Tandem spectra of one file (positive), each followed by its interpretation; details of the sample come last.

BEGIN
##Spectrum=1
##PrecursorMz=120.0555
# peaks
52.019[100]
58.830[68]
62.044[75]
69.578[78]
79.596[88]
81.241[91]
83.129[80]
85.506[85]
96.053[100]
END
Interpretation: Tentative composition C6H6N3+. A better scan would help confirm this. Some main peaks are unassigned, so the spectrum may be mixed. It comes off at 31.8 min. Energy setting: 53.

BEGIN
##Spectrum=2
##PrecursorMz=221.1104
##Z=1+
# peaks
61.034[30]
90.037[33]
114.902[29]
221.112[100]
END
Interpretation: Likely Xylazine, Cc1cccc(C)c1NC1=NCCCS1 (C12H16N2S, [M+H]+). It comes off at 31.8 min. Energy setting: 53.

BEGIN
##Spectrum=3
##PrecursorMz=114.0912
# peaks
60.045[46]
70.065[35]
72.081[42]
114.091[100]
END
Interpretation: C6H12NO+; most likely C6H11NO as [M+H]+. No structure assigned. Confidence 0.76. It comes off at 31.8 min. Energy setting: 53.
Possible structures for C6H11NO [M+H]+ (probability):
  0.07 2-methylidene-1,3-oxazepane, C=C1NCCCCO1
  0.05 2,4-dimethyl-5,6-dihydro-4H-1,3-oxazine, CC1=NC(C)CCO1
  0.04 2-(2-methylpropylideneamino)ethenol, CC(C)C=NC=CO
  0.84 other
Peak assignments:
  60.045 C2H6NO+
  70.065 C4H8N+
  72.081 C4H10N+
  114.091 C6H12NO+ (precursor)

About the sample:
Species: Rattus norvegicus
Instrument: Thermo Q Exactive Orbitrap
Study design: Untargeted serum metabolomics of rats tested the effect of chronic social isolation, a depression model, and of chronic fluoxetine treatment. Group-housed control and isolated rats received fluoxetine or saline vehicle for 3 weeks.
Dose: 15 mg/kg/day
Health: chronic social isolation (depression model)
Material: serum
Treatment: fluoxetine
Time: 3 weeks treatment
Project: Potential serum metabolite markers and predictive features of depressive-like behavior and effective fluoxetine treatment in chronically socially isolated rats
